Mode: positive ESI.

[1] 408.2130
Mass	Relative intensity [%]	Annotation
70.0654	14	C4H8N+
72.0811	6	C4H10N+
84.0442	3
84.0809	5	C5H10N+
86.0965	100	C5H12N+
92.9724	4
102.0548	4	C4H8NO2+
116.0702	4
120.0808	91	C8H10N+
129.1022	4	C6H13N2O+
148.0600	15	C5H10NO4+
155.1191	3
164.1075	5	C10H14NO+
200.1395	6	C9H18N3O2+
212.1283	4	C11H18NO3+ loss of C9H12N2O3
233.1647	56	C14H21N2O+ loss of C6H9NO5
261.1588	21	C15H21N2O2+ loss of C5H9NO4
295.1279	14	C14H19N2O5+ loss of C6H11NO
300.1153	4
323.1971	30	C17H27N2O4+ loss of C3H3NO2
324.1992	5
371.2176	7
Likely formula C20H29N3O6 ([M+H]+, ion C20H30N3O6+). Likely class: Polypeptides. Observed at 2.2 min.
Ranked candidates for C20H29N3O6 [M+H]+: Leu-Phe-Glu, CC(C)CC(N)C(=O)NC(Cc1ccccc1)C(=O)NC(CCC(=O)O)C(=O)O 28% | Ile-Phe-Glu, CCC(C)C(N)C(=O)NC(Cc1ccccc1)C(=O)NC(CCC(=O)O)C(=O)O 17% | none of these 55%

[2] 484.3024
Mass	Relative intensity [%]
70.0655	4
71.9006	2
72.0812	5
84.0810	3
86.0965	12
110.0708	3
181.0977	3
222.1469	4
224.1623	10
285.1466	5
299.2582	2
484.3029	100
By mass alone: 110.0708 C5H8N3+, 86.0965 C5H12N+, 84.0810 C5H10N+, 72.0812 C4H10N+, 70.0655 C4H8N+. Possible markers: 110.0708 (histidine immonium), 86.0965 (leucine or isoleucine immonium), 84.0810 (lysine or pipecolate immonium). Observed at 2.4 min.

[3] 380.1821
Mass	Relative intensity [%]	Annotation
53.0706	3
55.0546	3
59.8992	4
70.0655	19	C4H8N+
72.0810	52	C4H10N+
84.0808	8	C5H10N+
86.0965	28	C5H12N+
102.0547	4
120.0804	28	C8H10N+
127.0865	8	C6H11N2O+
128.0710	3
129.1023	17	C6H13N2O+
142.0860	15	C7H12NO2+
166.0860	21	C9H12NO2+
169.0972	3
187.1076	100	C8H15N2O3+ loss of C10H11NO3
215.1026	17	C9H15N2O4+ loss of C9H11NO2
345.2021	4
350.0076	4
[M+H]+ of C18H25N3O6; a weak lead is Asp-Val-Phe, CC(C)C(NC(=O)C(N)CC(=O)O)C(=O)NC(Cc1ccccc1)C(=O)O or something close to it. Likely class: Polypeptides. Observed at 2.5 min.
Ranked candidates for C18H25N3O6 [M+H]+: Asp-Val-Phe, CC(C)C(NC(=O)C(N)CC(=O)O)C(=O)NC(Cc1ccccc1)C(=O)O 67% | none of these 33%

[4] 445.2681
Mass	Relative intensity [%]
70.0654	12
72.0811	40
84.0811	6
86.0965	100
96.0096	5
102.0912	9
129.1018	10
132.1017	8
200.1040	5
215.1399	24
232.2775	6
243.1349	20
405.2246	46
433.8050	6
By mass alone: 132.1017 C6H14NO2+, 102.0912 C5H12NO+, 86.0965 C5H12N+, 84.0811 C5H10N+, 72.0811 C4H10N+, 70.0654 C4H8N+. Possible markers: 86.0965 (leucine or isoleucine immonium). Observed at 2.6 min.

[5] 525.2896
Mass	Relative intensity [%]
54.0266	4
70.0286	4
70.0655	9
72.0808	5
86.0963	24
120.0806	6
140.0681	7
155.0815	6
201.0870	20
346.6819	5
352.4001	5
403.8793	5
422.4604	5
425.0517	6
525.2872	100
By mass alone: 155.0815 C7H11N2O2+, 120.0806 C8H10N+, 86.0963 C5H12N+, 72.0808 C4H10N+, 70.0655 C4H8N+, 70.0286 C3H4NO+. Possible markers: 120.0806 (phenylalanine immonium), 86.0963 (leucine or isoleucine immonium), 70.0655 (proline immonium). Observed at 2.9 min.

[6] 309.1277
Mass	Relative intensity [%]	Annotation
55.0546	5	C4H7+
70.0654	6	C4H8N+
81.0699	5	C6H9+
84.0806	15	C5H10N+
86.0965	8	C5H12N+
91.0540	8	C7H7+ benzyl/tropylium
100.0394	5	C4H6NO2+
120.0805	8	C8H10N+ loss of C7H11NO3S
126.0915	7	C7H12NO+ loss of C8H9NO2S
128.0528	67	C6H10NS+ loss of C9H11NO3
131.0849	8	C10H11+ loss of C5H10N2O3S
136.0757	7	C8H10NO+ (piece *NC(=O)Cc1ccccc1)
146.0632	6	C6H12NOS+ loss of C9H9NO2
166.0856	6	C9H12NO2+ loss of C6H9NOS
173.0958	4	C12H13O+ loss of C3H8N2O2S
174.0582	100	C7H12NO2S+ (piece *CC1NC(C(=O)O)C(C)(C)S1)
177.1024	12	C10H13N2O+ loss of C5H8O2S
244.7604	4
249.1108	4
263.1214	9	C14H19N2OS+ loss of CH2O2
286.1408	6
309.1270	69	C15H21N2O3S+ precursor
[M+H]+ of C15H20N2O3S, probably benzylpenilloic acid, CC1(C)SC(CNC(=O)Cc2ccccc2)NC1C(=O)O. Likely class: Carboxylic acids and derivatives. Observed at 3.0 min.
Ranked candidates for C15H20N2O3S [M+H]+: benzylpenilloic acid, CC1(C)SC(CNC(=O)Cc2ccccc2)NC1C(=O)O 75% | none of these 25%

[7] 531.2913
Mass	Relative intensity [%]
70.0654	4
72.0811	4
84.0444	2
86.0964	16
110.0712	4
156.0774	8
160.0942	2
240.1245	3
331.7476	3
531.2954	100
By mass alone: 110.0712 C5H8N3+, 86.0964 C5H12N+, 84.0444 C4H6NO+, 72.0811 C4H10N+, 70.0654 C4H8N+. Possible markers: 110.0712 (histidine immonium), 86.0964 (leucine or isoleucine immonium), 84.0444 (glutamate or glutamine fragment). Observed at 3.0 min.

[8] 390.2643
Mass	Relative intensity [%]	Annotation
70.0653	9	C4H8N+
71.0859	5	C5H11+
81.0703	7	C6H9+
84.0809	5	C5H10N+
86.0967	27	C5H12N+
107.0855	6	C8H11+
116.0704	8	C5H10NO2+
121.1012	15	C9H13+
131.0851	6	C10H11+
135.1164	8	C10H15+
145.1009	7	C11H13+
147.1166	18	C11H15+
149.0232	77	C8H5O3+
159.1169	21	C12H15+
173.1324	15	C13H17+
187.1471	5	C14H19+
193.0969	6
247.1084	5
255.2108	100	C19H27+ loss of C4H9NO4
256.2150	6
266.1262	19
301.2144	23
Likely formula C23H35NO4 ([M+H]+, ion C23H36NO4+). Observed at 3.0 min.
Ranked candidates for C23H35NO4 [M+H]+: CC12CCC(O)CC1=CCC1C2CCC2(C)C(NC(=O)CCC(=O)O)CCC12 8% | CC12CCC(OC(=O)CCC(=O)O)CC1=CCC1C2CCC2(C)C(N)CCC12 7% | none of these 85%

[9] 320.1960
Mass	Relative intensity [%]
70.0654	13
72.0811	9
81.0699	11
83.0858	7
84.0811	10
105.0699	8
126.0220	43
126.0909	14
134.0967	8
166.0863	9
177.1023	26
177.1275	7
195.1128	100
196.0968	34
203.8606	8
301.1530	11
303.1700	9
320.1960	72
By mass alone: 134.0967 C9H12N+, 105.0699 C8H9+, 84.0811 C5H10N+, 83.0858 C6H11+, 81.0699 C6H9+, 72.0811 C4H10N+, 70.0654 C4H8N+. Observed at 3.0 min.

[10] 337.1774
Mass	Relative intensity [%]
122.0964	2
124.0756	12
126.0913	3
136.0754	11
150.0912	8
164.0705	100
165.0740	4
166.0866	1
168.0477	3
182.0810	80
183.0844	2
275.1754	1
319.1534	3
By mass alone: 150.0912 C9H12NO+, 136.0754 C8H10NO+, 124.0756 C7H10NO+. Formula candidates: C14H29N2O5S+ (score 0.17, explains 88%). Observed at 3.1 min.

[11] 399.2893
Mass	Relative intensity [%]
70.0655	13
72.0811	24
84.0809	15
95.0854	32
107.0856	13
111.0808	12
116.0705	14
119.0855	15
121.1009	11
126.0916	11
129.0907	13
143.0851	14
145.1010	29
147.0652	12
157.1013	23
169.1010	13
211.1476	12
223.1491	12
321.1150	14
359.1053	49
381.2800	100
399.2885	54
Neutral losses: H2O to 381.2800. By mass alone: 169.1010 C13H13+, 157.1013 C12H13+, 147.0652 C6H11O4+, 145.1010 C11H13+, 143.0851 C11H11+, 129.0907 C7H13O2+, 126.0916 C7H12NO+, 121.1009 C9H13+, 119.0855 C9H11+, 116.0705 C5H10NO2+, 111.0808 C7H11O+, 107.0856 C8H11+, 95.0854 C7H11+, 84.0809 C5H10N+, 72.0811 C4H10N+, 70.0655 C4H8N+. Observed at 3.2 min.

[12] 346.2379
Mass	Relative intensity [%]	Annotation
69.0700	3	C5H9+
76.9074	3
81.0698	3	C6H9+
86.0967	6	C5H12N+
93.0697	5	C7H9+
121.0648	6	C8H9O+
135.0804	5	C9H11O+
135.1505	3
139.0747	5	C8H11O2+
157.1012	4	C12H13+ loss of C9H19NO3
163.0767	3
171.0667	3
173.1317	5	C13H17+ loss of C8H15NO3
181.0856	17	C10H13O3+ loss of C11H19N
199.0958	13
275.1291	5
283.1697	5	C19H23O2+ loss of C2H9NO
346.2371	100	C21H32NO3+ precursor
Best ion formula, uncertain: C21H32NO3+. Observed at 3.2 min.
Ranked candidates for C21H31NO3 [M+H]+: CCc1cc(C(C)=O)c(O)cc1OCCCCCCCC(C)(C)C#N 10% | none of these 90%

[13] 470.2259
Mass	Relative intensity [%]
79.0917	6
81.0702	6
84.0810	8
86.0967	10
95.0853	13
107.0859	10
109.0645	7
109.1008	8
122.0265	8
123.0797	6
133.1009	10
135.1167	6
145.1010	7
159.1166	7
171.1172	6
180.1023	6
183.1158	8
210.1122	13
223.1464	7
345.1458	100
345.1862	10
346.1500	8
By mass alone: 171.1172 C13H15+, 159.1166 C12H15+, 145.1010 C11H13+, 135.1167 C10H15+, 133.1009 C10H13+, 109.1008 C8H13+, 109.0645 C7H9O+, 107.0859 C8H11+, 95.0853 C7H11+, 86.0967 C5H12N+, 84.0810 C5H10N+, 81.0702 C6H9+. Observed at 3.5 min.

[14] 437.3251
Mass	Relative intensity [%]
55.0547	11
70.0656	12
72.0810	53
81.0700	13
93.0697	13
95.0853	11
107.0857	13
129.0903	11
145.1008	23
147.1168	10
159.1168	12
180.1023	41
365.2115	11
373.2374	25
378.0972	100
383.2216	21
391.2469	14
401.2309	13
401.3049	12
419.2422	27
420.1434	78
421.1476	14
Neutral losses: 2 H2O to 401.3049. By mass alone: 159.1168 C12H15+, 147.1168 C11H15+, 145.1008 C11H13+, 107.0857 C8H11+, 95.0853 C7H11+, 93.0697 C7H9+, 81.0700 C6H9+, 72.0810 C4H10N+, 70.0656 C4H8N+, 55.0547 C4H7+. Observed at 3.5 min.

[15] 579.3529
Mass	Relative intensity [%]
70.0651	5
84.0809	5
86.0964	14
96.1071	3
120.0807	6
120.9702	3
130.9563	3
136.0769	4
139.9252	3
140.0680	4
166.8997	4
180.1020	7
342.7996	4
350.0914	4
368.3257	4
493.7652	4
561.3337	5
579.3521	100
By mass alone: 120.0807 C8H10N+, 86.0964 C5H12N+, 84.0809 C5H10N+, 70.0651 C4H8N+. Possible markers: 120.0807 (phenylalanine immonium), 86.0964 (leucine or isoleucine immonium), 84.0809 (lysine or pipecolate immonium). Observed at 3.5 min.

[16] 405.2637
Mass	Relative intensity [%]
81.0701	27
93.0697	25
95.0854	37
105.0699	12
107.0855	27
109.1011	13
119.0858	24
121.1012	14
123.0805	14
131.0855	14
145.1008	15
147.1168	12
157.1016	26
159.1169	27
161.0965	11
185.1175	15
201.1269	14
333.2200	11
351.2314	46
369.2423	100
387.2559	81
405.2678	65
Neutral losses: 2 H2O to 369.2423, 3 H2O to 351.2314. By mass alone: 159.1169 C12H15+, 157.1016 C12H13+, 147.1168 C11H15+, 145.1008 C11H13+, 131.0855 C10H11+, 123.0805 C8H11O+, 121.1012 C9H13+, 119.0858 C9H11+, 109.1011 C8H13+, 107.0855 C8H11+, 105.0699 C8H9+, 95.0854 C7H11+, 93.0697 C7H9+, 81.0701 C6H9+. Observed at 3.6 min.

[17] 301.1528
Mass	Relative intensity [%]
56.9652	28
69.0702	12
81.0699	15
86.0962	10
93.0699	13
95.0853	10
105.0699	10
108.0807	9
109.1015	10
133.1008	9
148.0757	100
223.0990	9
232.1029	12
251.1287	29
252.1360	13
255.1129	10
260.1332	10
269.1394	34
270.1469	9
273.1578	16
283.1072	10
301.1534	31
Neutral losses: CO to 273.1578. By mass alone: 133.1008 C10H13+, 109.1015 C8H13+, 108.0807 C7H10N+, 105.0699 C8H9+, 95.0853 C7H11+, 93.0699 C7H9+, 86.0962 C5H12N+, 81.0699 C6H9+, 69.0702 C5H9+. Observed at 3.6 min.

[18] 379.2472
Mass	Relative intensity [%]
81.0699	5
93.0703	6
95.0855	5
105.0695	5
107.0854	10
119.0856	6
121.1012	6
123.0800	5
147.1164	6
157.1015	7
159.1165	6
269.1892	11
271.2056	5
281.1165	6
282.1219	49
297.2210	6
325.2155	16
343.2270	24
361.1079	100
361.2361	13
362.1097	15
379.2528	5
Best ion formula, uncertain: C22H35O5+. Much of the strong signal is not assigned to this ion. Observed at 3.7 min.

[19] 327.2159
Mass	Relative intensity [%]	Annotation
67.0544	21	C5H7+
81.0700	77	C6H9+
95.0491	23	C6H7O+
95.0853	45	C7H11+
107.0854	29	C8H11+
109.1010	30	C8H13+
121.0644	23	C8H9O+
123.0800	22	C8H11O+
131.0851	27	C10H11+ loss of C8H20O5
133.1005	35	C10H13+ loss of C8H18O5
145.1016	25	C11H13+ loss of C7H18O5
147.1152	24
149.0963	30	C10H13O+ loss of C8H18O4
159.1170	23	C12H15+ loss of C6H16O5
173.1326	22	C13H17+ loss of C5H14O5
187.1114	36
195.1016	25	C11H15O3+ loss of C7H16O2
201.1276	100
202.0833	25
245.1541	29	C16H21O2+ loss of C2H10O3
273.1834	36
299.7068	20
Best ion formula, uncertain: C18H31O5+. This scan alone may not settle the call. Observed at 3.8 min.

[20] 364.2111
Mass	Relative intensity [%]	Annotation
107.0852	38	C8H11+
109.1012	28	C8H13+
119.0854	39	C9H11+
121.1009	49	C9H13+
133.1010	32	C10H13+
135.1167	28	C10H15+
145.1012	24	C11H13+
159.1172	60	C12H15+
173.1321	31	C13H17+ loss of C7H13NO5
201.0905	41	C13H13O2+ loss of C7H17NO3
253.1944	56	C19H25+ loss of CH5NO5
254.1985	33
271.2035	46
281.2258	28
283.1690	78	C19H23O2+ loss of CH7NO3
299.2362	86
300.2390	39
309.2195	32
327.2308	100
328.2340	38
329.1737	65	C20H25O4+ loss of H2O + NH3
347.1854	53	C20H27O5+ loss of NH3
Likely formula C20H26O5 ([M+NH4]+, ion C20H30NO5+). Observed at 4.0 min.

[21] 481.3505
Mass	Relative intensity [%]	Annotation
69.0703	10	C5H9+
81.0699	68	C6H9+
93.0698	10	C7H9+
95.0854	27	C7H11+
99.0804	100	C6H11O+
105.0699	24	C8H9+
107.0856	29	C8H11+
109.1013	52	C8H13+
119.0855	25	C9H11+
121.1012	19	C9H13+
133.1011	21	C10H13+
135.1167	11	C10H15+
145.1015	11	C11H13+
147.1168	22	C11H15+
159.1169	26	C12H15+
165.1271	11	C11H17O+
169.1016	19	C13H13+
283.2052	22
381.2771	10	C26H37O2+ loss of C2H12O4
409.2693	18
427.2763	20
427.3216	25	C28H43O3+ loss of 3 H2O
Likely formula C28H48O6 ([M+H]+, ion C28H49O6+). Observed at 4.0 min.
Ranked candidates for C28H48O6 [M+H]+: Brassinolide, CC(C)C(C)C(O)C(O)C(C)C1CCC2C3COC(=O)C4CC(O)C(O)CC4(C)C3CCC12C 8% | CC1CC2(C)C(CC1O)C(=O)CC1C2CCC2(C)C(C(C)(O)C(O)CCC(C)(C)O)CCC12O 4% | none of these 88%

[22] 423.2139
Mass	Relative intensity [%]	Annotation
81.0700	5	C6H9+
93.0697	4	C7H9+
95.0855	5	C7H11+
107.0854	4	C8H11+
109.1013	4	C8H13+
119.0855	2	C9H11+
126.0915	2
133.1010	2	C10H13+
145.1011	2	C11H13+
147.1169	2	C11H15+
157.1012	4	C12H13+
159.1168	4	C12H15+
173.1321	2	C13H17+
185.1331	2	C14H17+
209.1323	4	C16H17+
211.1477	2	C16H19+
333.2202	4
351.2328	10
369.2414	12
387.2532	9
405.2635	5
423.2143	100	C24H32NaO5+ precursor
Composition C24H32NaO5+; not identified further. Another ion of the same compound would help confirm this. Observed at 4.1 min.

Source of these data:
Sample origin: Rattus norvegicus
Instrument: maXis
Material: feces
Method: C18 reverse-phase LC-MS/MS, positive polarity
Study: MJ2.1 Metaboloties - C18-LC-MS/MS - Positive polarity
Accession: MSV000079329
